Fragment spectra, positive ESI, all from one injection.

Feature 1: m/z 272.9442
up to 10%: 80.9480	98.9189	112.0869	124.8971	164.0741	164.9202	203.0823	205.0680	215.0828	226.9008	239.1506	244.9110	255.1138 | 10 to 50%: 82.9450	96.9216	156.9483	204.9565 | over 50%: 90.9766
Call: Reads as inorganic or metal-containing ion. Estimated probability 0.65. Retention time: 37 s.

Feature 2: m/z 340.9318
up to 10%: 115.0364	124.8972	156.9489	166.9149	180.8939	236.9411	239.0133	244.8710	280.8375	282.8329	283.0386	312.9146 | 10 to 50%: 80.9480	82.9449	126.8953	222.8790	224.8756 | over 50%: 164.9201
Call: Reads as inorganic or metal-containing ion. Estimated probability 0.80. Retention time: 37 s.

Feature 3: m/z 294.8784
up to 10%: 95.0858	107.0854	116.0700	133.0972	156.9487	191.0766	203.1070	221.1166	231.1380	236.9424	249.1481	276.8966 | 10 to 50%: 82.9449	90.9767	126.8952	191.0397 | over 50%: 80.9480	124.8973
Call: Reads as inorganic or metal-containing ion. Estimated probability 0.80. Retention time: 38 s.

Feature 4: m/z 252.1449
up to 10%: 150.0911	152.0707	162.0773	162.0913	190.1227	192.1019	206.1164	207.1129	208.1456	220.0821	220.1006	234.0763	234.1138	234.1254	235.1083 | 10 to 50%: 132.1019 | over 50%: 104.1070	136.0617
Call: Fragments with one fitting formula: 136.0617 C5H6N5+, 132.1019 C6H14NO2+, 104.1070 C5H14NO+. Retention time: 39 s.

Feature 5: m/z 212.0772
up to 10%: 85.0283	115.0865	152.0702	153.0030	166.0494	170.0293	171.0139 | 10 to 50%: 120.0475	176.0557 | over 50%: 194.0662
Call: Precursor loses H2O to 194.0662, 2 H2O to 176.0557. Tentative formulas, best first: C7H18NO2S2+ (71% of fragment height). Retention time: 54 s.

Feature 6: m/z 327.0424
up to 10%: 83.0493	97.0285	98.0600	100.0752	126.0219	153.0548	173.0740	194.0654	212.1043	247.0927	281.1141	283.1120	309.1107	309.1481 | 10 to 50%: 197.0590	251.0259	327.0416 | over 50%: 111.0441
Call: Fragments with one fitting formula: 111.0441 C6H7O2+, 97.0285 C5H5O2+, 83.0493 C5H7O+. Retention time: 57 s.

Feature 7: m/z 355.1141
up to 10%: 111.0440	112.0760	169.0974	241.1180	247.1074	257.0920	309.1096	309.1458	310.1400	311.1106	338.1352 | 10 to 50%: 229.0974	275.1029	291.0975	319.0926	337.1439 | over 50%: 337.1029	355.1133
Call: Precursor loses H2O to 337.1029, 2 H2O to 319.0926, CH2O2 + H2O to 291.0975. Main product ions: 337.1029 C15H17N2O7+, 319.0926 C15H15N2O6+, 291.0975 C14H15N2O5+, 275.1029 C14H15N2O4+, 247.1074 C13H15N2O3+, 229.0974 C13H13N2O2+. C15H19N2O8+; most likely C15H18N2O8 as [M+H]+. No structure assigned. Estimated probability 0.80. Retention time: 60 s.
Chance of each structure for C15H18N2O8 [M+H]+: O=C(O)CCCC(NC=CC1=CC(C(=O)O)=NC(C(=O)O)C1)C(=O)O (in silico): 8% | Nc1c(CC(=O)O)c(N)c(CC(=O)O)c(CC(=O)O)c1CCC(=O)O: 4% | Nc1c(CCC(=O)O)c(CC(=O)O)c(N)c(CC(=O)O)c1CC(=O)O: 3% | something else: 85%

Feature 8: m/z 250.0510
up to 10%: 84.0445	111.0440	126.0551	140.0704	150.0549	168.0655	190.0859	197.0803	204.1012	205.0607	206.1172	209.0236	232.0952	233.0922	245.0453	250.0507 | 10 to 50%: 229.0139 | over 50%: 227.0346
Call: Reads as metal adduct ion. Estimated probability 0.74. Retention time: 66 s.

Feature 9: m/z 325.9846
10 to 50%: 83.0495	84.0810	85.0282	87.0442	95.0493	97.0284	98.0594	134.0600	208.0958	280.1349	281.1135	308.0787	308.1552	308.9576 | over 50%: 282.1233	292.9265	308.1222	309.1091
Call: Precursor loses NH3 to 308.9576. Fragments with one fitting formula: 95.0493 C6H7O+, 87.0442 C4H7O2+, 85.0282 C4H5O2+, 84.0810 C5H10N+, 83.0495 C5H7O+. Retention time: 68 s.

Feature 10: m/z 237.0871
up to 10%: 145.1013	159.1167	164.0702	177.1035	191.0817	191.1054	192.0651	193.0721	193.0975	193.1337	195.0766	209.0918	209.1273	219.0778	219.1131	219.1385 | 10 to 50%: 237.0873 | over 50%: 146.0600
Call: Peaks explained: 191.0817 C10H11N2O2+, 146.0600 C9H8NO+. C11H13N2O4+; most likely C11H12N2O4 as [M+H]+. No structure assigned. Estimated probability 0.79. Retention time: 69 s.

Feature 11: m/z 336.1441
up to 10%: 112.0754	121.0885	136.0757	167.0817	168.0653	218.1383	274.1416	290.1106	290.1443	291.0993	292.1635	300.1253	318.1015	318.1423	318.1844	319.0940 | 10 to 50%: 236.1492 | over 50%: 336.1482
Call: Fragments with one fitting formula: 168.0653 C8H10NO3+, 167.0817 C8H11N2O2+, 136.0757 C8H10NO+, 112.0754 C6H10NO+. Retention time: 78 s.

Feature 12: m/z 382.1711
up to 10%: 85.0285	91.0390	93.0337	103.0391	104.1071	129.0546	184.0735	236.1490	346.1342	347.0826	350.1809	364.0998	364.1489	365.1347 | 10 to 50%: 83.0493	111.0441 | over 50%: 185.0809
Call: Fragment formulas: 185.0809 C9H13O4+, 111.0441 C6H7O2+, 83.0493 C5H7O+. C15H28NO10+; most likely C15H24O10 as [M+NH4]+. No structure assigned. Estimated probability 0.85. Retention time: 126 s.

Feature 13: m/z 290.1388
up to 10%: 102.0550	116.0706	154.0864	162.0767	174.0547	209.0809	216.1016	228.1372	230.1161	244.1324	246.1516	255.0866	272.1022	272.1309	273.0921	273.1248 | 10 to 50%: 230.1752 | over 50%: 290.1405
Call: Precursor loses CH2O2 to 244.1324. Fragments with one fitting formula: 154.0864 C8H12NO2+, 116.0706 C5H10NO2+, 102.0550 C4H8NO2+. Retention time: 174 s.

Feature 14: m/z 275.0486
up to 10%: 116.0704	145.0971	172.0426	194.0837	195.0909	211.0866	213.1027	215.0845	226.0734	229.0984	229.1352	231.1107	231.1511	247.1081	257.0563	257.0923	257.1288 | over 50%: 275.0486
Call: Precursor loses SO3 to 195.0909. Composition C13H11N2O3S+; not identified further. Retention time: 180 s.

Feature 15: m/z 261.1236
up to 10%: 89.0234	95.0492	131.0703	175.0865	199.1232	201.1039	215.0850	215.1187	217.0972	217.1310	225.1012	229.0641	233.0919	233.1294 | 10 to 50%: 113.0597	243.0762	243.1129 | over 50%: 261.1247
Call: Precursor loses H2O to 243.1129, CH2O2 to 215.1187. Fragments: 243.1129 C14H15N2O2+, 113.0597 C6H9O2+. C14H17N2O3+; most likely C14H16N2O3 as [M+H]+. No structure assigned. Estimated probability 0.82. Retention time: 195 s.

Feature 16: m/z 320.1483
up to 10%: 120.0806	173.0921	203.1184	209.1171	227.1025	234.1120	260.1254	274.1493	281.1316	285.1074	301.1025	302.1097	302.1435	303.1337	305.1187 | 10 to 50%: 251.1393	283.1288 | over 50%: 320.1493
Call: Fragments with one fitting formula: 173.0921 C7H13N2O3+, 120.0806 C8H10N+. Retention time: 201 s.

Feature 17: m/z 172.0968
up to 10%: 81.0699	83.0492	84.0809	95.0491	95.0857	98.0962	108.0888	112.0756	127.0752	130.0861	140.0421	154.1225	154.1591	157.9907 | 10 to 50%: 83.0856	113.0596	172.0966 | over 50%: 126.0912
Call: Precursor loses CH2O2 to 126.0912. C8H14NO3+; most likely C8H13NO3 as [M+H]+. No structure assigned. This scan alone may not settle the call. Estimated probability 0.85. Retention time: 212 s.

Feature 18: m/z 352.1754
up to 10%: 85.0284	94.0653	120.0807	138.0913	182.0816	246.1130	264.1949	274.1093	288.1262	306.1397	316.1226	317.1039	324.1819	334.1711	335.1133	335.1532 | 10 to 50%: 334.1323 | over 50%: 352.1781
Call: Fragments with one fitting formula: 138.0913 C8H12NO+, 120.0807 C8H10N+, 94.0653 C6H8N+, 85.0284 C4H5O2+. Retention time: 214 s.

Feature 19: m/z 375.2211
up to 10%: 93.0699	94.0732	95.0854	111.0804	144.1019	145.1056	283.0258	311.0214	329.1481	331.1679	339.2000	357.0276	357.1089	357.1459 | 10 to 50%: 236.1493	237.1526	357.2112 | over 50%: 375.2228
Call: Precursor loses H2O to 357.2112. Tentative composition C18H32NO7+. The selected precursor is its M+1 isotope peak. Retention time: 222 s.

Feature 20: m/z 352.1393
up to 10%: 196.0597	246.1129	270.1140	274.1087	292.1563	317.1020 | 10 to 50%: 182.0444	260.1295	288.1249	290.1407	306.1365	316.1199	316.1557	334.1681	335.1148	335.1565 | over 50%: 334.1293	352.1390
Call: Precursor loses H2O to 334.1293. Retention time: 225 s.

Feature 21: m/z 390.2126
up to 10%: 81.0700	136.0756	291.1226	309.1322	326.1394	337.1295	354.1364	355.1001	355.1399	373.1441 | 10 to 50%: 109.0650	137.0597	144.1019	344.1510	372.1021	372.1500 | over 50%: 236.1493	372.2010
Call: Precursor loses H2O to 372.2010. Tentative formulas, best first: C18H32NO8+ (59% of fragment height). If right, neutral C18H31NO8, [M+H]+. Under C18H32NO8+: fragments: 372.2010 C18H30NO7+, 236.1493 C10H22NO5+. Retention time: 226 s.

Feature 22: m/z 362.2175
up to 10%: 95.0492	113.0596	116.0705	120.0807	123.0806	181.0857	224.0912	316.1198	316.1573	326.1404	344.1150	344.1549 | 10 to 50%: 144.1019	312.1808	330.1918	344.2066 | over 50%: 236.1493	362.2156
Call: Precursor loses H2O to 344.2066, CH4O to 330.1918. Tentative composition C17H32NO7+. This spectrum alone may not be enough to confirm it. Estimated probability 0.55. Retention time: 229 s.

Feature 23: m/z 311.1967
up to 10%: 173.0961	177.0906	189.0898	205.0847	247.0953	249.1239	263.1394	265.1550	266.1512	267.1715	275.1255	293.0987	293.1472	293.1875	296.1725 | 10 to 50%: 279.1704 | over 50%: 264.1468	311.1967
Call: Precursor loses CH4O to 279.1704. C16H27N2O4+; most likely C16H26N2O4 as [M+H]+. No structure assigned. This scan alone may not settle the call. Estimated probability 0.73. Retention time: 231 s.

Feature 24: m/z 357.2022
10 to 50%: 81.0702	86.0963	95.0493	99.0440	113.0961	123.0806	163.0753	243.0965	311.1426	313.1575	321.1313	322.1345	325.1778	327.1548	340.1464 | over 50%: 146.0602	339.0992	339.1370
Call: Fragments with one fitting formula: 113.0961 C7H13O+, 99.0440 C5H7O2+, 95.0493 C6H7O+, 86.0963 C5H12N+, 81.0702 C6H9+. Retention time: 235 s.

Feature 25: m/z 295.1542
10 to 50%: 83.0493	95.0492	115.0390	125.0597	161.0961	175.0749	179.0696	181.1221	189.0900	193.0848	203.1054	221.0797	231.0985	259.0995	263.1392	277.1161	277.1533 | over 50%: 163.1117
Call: Precursor loses C5H8O4 to 163.1117. Fragments with one fitting formula: 163.1117 C11H15O+, 125.0597 C7H9O2+, 115.0390 C5H7O3+, 95.0492 C6H7O+, 83.0493 C5H7O+. Retention time: 242 s.

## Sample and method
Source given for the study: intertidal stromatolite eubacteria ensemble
MS platform: Q Exactive
Preparation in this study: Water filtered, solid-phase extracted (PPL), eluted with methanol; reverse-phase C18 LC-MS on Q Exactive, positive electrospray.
Sample metadata: method: C18 reverse phase, positive ESI, Q Exactive; site: S6; material: pool water (dissolved organic matter); setting: stromatolite barrage pool
Title: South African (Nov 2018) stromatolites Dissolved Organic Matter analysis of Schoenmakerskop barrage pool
